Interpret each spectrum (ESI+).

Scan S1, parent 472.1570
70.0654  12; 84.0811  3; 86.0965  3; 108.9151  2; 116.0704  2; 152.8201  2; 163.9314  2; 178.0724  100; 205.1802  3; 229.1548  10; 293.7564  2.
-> Tentatively 10-Formyldihydrofolate, Nc1nc2c(c(=O)[nH]1)N=C(CN(C=O)c1ccc(C(=O)NC(CCC(=O)O)C(=O)O)cc1)CN2 (C20H21N7O7, [M+H]+). Class: Carboxylic acids and derivatives. Confidence 0.65. Eluted at 1.1 min.
Possible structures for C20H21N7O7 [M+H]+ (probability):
0.65 10-Formyldihydrofolate, Nc1nc2c(c(=O)[nH]1)N=C(CN(C=O)c1ccc(C(=O)NC(CCC(=O)O)C(=O)O)cc1)CN2
0.07 Nc1nc2c(c(=O)[nH]1)N=C(CNc1ccc(C(=O)NC(CCC(=O)OC=O)C(=O)O)cc1)CN2
0.05 Nc1nc2c(c(=O)[nH]1)N(C=O)C(CNc1ccc(C(=O)NC(CCC(=O)O)C(=O)O)cc1)C=N2
0.04 Nc1nc2c(c(=O)[nH]1)N=C(CNc1ccc(C(=O)N(C=O)C(CCC(=O)O)C(=O)O)cc1)CN2
0.19 not listed
Peak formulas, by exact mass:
70.0654 C4H8N+
178.0724 C7H8N5O+

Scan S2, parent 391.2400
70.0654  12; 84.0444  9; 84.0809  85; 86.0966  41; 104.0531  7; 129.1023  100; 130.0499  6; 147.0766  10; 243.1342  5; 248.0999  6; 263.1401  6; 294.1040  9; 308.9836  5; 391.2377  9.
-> Low-mass fragments fit 147.0766 C5H11N2O3+, 130.0499 C5H8NO3+, 129.1023 C6H13N2O+, 86.0966 C5H12N+, 84.0809 C5H10N+, 84.0444 C4H6NO+, 70.0654 C4H8N+. Possible markers: 86.0966 (leucine or isoleucine immonium), 84.0809 (lysine or pipecolate immonium). Formula: undetermined. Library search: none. Eluted at 0.9 min.

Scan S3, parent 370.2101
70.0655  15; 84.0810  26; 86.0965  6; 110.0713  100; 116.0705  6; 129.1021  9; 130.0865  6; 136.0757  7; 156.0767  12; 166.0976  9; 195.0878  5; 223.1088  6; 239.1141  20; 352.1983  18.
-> Ion C16H28N5O5+, likely [M+H]+ of C16H27N5O5; structure open. Confidence 0.74. Eluted at 0.5 min.
Peak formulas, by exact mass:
70.0655 C4H8N+
84.0810 C5H10N+
86.0965 C5H12N+
110.0713 C5H8N3+
116.0705 C5H10NO2+
129.1021 C6H13N2O+
130.0865 C6H12NO2+
136.0757 C8H10NO+
156.0767 C6H10N3O2+
166.0976 C8H12N3O+
195.0878 C8H11N4O2+
239.1141 C10H15N4O3+
352.1983 C16H26N5O4+ (loss of H2O)

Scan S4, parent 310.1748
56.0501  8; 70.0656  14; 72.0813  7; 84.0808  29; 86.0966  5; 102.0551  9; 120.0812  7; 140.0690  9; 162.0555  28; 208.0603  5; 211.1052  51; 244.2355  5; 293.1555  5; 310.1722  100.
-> Low-mass fragments fit 120.0812 C8H10N+, 102.0551 C4H8NO2+, 86.0966 C5H12N+, 84.0808 C5H10N+, 72.0813 C4H10N+, 70.0656 C4H8N+, 56.0501 C3H6N+. Possible markers: 84.0808 (lysine or pipecolate immonium), 70.0656 (proline immonium). Formula: undetermined. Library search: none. Eluted at 0.8 min.

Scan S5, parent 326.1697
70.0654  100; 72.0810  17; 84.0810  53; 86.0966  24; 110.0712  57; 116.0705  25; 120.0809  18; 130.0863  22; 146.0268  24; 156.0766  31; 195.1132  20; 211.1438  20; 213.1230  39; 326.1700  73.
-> Ion formula probably C13H25N3NaO5+. Confidence 0.80. Eluted at 0.6 min.
Peak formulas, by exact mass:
70.0654 C4H8N+
72.0810 C4H10N+
84.0810 C5H10N+
86.0966 C5H12N+
110.0712 C5H8N3+
116.0705 C5H10NO2+
120.0809 C8H10N+
130.0863 C6H12NO2+
156.0766 C6H10N3O2+
195.1132 C10H15N2O2+
211.1438 C11H19N2O2+
213.1230 C10H17N2O3+
326.1700 precursor

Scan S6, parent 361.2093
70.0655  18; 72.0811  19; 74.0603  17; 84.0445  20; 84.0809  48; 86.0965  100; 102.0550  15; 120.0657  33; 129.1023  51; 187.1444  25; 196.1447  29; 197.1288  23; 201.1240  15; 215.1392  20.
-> [M+H]+ of C15H28N4O6; a weak lead is Leu-Gln-Thr, CC(C)CC(N)C(=O)NC(CCC(N)=O)C(=O)NC(C(=O)O)C(C)O or something close to it. Confidence 0.52. Eluted at 0.5 min.
Possible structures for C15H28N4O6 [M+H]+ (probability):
0.33 Leu-Gln-Thr, CC(C)CC(N)C(=O)NC(CCC(N)=O)C(=O)NC(C(=O)O)C(C)O
0.05 Leu-Thr-Gln, CC(C)CC(N)C(=O)NC(C(=O)NC(CCC(N)=O)C(=O)O)C(C)O
0.05 Ile-Gln-Thr, CCC(C)C(N)C(=O)NC(CCC(N)=O)C(=O)NC(C(=O)O)C(C)O
0.57 not listed
Peak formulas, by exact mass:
70.0655 C4H8N+
72.0811 C4H10N+
74.0603 C3H8NO+
84.0445 C4H6NO+
84.0809 C5H10N+
86.0965 C5H12N+
102.0550 C4H8NO2+
120.0657 C4H10NO3+
129.1023 C6H13N2O+
187.1444 C9H19N2O2+
196.1447 C10H18N3O+
197.1288 C10H17N2O2+
201.1240 C9H17N2O3+
215.1392 C10H19N2O3+

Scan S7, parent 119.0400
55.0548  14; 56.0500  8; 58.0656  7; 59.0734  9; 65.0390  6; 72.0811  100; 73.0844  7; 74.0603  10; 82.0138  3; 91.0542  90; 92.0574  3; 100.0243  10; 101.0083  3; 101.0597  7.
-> Low-mass fragments fit 74.0603 C3H8NO+, 58.0656 C3H8N+, 56.0500 C3H6N+, 55.0548 C4H7+. Formula: undetermined. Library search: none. Eluted at 0.3 min.

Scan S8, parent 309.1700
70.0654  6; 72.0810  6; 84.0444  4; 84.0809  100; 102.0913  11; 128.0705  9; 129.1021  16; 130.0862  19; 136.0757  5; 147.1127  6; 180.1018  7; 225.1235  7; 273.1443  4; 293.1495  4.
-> Low-mass fragments fit 147.1127 C6H15N2O2+, 136.0757 C8H10NO+, 130.0862 C6H12NO2+, 129.1021 C6H13N2O+, 128.0705 C6H10NO2+, 102.0913 C5H12NO+, 84.0809 C5H10N+, 72.0810 C4H10N+, 70.0654 C4H8N+. Possible markers: 84.0809 (lysine or pipecolate immonium). Formula: undetermined. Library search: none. Eluted at 0.3 min.

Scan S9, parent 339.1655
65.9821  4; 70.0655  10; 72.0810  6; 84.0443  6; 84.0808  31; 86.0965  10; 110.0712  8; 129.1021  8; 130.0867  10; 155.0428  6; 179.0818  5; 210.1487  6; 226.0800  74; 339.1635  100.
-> Ion formula probably C13H24N4NaO5+. This ion alone may not settle the call. Confidence 0.62. Eluted at 0.7 min.
Peak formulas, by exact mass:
70.0655 C4H8N+
72.0810 C4H10N+
84.0443 C4H6NO+
84.0808 C5H10N+
86.0965 C5H12N+
110.0712 C5H8N3+
129.1021 C6H13N2O+
130.0867 C6H12NO2+
155.0428 C4H8N2NaO3+
179.0818 C9H11N2O2+
210.1487 C12H20NO2+
226.0800 C7H13N3NaO4+
339.1635 precursor

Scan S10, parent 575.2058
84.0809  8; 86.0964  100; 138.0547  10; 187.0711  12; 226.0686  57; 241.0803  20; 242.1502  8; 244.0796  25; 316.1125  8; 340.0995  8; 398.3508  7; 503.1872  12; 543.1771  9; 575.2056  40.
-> Ion C22H36N2NaO14+, likely [M+Na]+ of C22H36N2O14; structure open. This ion alone may not settle the call. Confidence 0.75. Eluted at 0.7 min.
Peak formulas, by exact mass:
84.0809 C5H10N+
86.0964 C5H12N+
138.0547 C7H8NO2+
187.0711 C7H11N2O4+
226.0686 C8H13NNaO5+
241.0803 C8H14N2NaO5+
244.0796 C8H15NNaO6+
340.0995 C13H19NNaO8+
503.1872 C21H31N2O12+ (loss of CH5NaO2)
575.2056 precursor

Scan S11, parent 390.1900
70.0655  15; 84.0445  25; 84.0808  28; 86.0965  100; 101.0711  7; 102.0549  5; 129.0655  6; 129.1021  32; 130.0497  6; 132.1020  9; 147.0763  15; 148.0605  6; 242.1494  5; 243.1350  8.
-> Low-mass fragments fit 147.0763 C5H11N2O3+, 132.1020 C6H14NO2+, 130.0497 C5H8NO3+, 129.1021 C6H13N2O+, 129.0655 C5H9N2O2+, 101.0711 C4H9N2O+, 86.0965 C5H12N+, 84.0808 C5H10N+, 84.0445 C4H6NO+, 70.0655 C4H8N+. Possible markers: 86.0965 (leucine or isoleucine immonium), 84.0808 (lysine or pipecolate immonium), 84.0445 (glutamate or glutamine fragment). Formula: undetermined. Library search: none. Eluted at 0.8 min.

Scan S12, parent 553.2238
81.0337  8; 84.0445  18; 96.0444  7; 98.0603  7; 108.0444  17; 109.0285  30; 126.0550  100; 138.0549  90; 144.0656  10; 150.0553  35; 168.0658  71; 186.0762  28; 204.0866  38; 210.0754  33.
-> Ion C22H37N2O14+, likely [M+H]+ of C22H36N2O14; structure open. Class: Organooxygen compounds. Confidence 0.81. Eluted at 0.7 min.
Possible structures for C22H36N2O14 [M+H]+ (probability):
0.15 COC(=O)C(C)OC1C(NC(C)=O)C(O)OC(COC(C)=O)C1OC1OC(CO)C(O)C(O)C1NC(C)=O (in silico)
0.85 not listed
Peak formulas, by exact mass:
81.0337 C5H5O+
84.0445 C4H6NO+
96.0444 C5H6NO+
98.0603 C5H8NO+
108.0444 C6H6NO+
109.0285 C6H5O2+
126.0550 C6H8NO2+
138.0549 C7H8NO2+
144.0656 C6H10NO3+
150.0553 C8H8NO2+
168.0658 C8H10NO3+
186.0762 C8H12NO4+
204.0866 C8H14NO5+
210.0754 C10H12NO4+

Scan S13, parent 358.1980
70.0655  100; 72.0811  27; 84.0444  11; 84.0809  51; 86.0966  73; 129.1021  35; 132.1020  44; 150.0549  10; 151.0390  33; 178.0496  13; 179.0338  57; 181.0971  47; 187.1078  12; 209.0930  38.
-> Ion C16H28N3O6+, likely [M+H]+ of C16H27N3O6; structure open. A better scan would help confirm this. Confidence 0.72. Eluted at 1.1 min.
Possible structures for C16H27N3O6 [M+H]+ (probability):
0.11 Glu-Pro-Ile, CCC(C)C(NC(=O)C1CCCN1C(=O)C(N)CCC(=O)O)C(=O)O
0.06 Glu-Pro-Leu, CC(C)CC(NC(=O)C1CCCN1C(=O)C(N)CCC(=O)O)C(=O)O
0.04 Glu-Ile-Pro, CCC(C)C(NC(=O)C(N)CCC(=O)O)C(=O)N1CCCC1C(=O)O
0.79 not listed
Peak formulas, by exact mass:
70.0655 C4H8N+
72.0811 C4H10N+
84.0444 C4H6NO+
84.0809 C5H10N+
86.0966 C5H12N+
129.1021 C6H13N2O+
132.1020 C6H14NO2+
150.0549 C8H8NO2+
151.0390 C8H7O3+
178.0496 C9H8NO3+
179.0338 C9H7O4+
181.0971 C9H13N2O2+
187.1078 C8H15N2O3+
209.0930 C10H13N2O3+

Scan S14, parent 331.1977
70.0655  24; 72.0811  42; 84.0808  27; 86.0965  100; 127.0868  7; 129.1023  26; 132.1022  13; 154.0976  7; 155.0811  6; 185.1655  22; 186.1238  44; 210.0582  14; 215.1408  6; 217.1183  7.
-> [M+H]+ of C14H26N4O5; a weak lead is Asn-Val-Val, CC(C)C(NC(=O)C(NC(=O)C(N)CC(N)=O)C(C)C)C(=O)O or something close to it. Confidence 0.52. Eluted at 0.8 min.
Possible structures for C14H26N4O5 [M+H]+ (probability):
0.37 Asn-Val-Val, CC(C)C(NC(=O)C(NC(=O)C(N)CC(N)=O)C(C)C)C(=O)O
0.63 not listed
Peak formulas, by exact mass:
70.0655 C4H8N+
72.0811 C4H10N+
84.0808 C5H10N+
86.0965 C5H12N+
127.0868 C6H11N2O+
129.1023 C6H13N2O+
132.1022 C6H14NO2+
154.0976 C7H12N3O+
155.0811 C7H11N2O2+
185.1655 C10H21N2O+
186.1238 C8H16N3O2+
217.1183 C9H17N2O4+

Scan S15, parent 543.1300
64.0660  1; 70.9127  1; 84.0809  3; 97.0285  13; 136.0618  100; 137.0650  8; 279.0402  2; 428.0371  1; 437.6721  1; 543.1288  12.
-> Ion formula probably C21H28NaO15+. A better scan would help confirm this. Some main peaks are unassigned, so the spectrum may be mixed. Eluted at 0.3 min.

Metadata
Source: Mus musculus
Mass spectrometer: Q Exactive
Study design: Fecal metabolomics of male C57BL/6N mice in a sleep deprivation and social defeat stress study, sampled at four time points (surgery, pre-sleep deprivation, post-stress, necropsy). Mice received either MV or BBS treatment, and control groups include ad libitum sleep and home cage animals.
Extract: methanol-water (1:1)
Sleep: ad libitum
Time: necropsy
Method: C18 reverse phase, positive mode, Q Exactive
Treatment: BBS (control)
Material: stool
Strain: C57BL/6N
Latitude and longitude as deposited: 42.06 N, 87.67 W
Title: ONR Primary - Stool
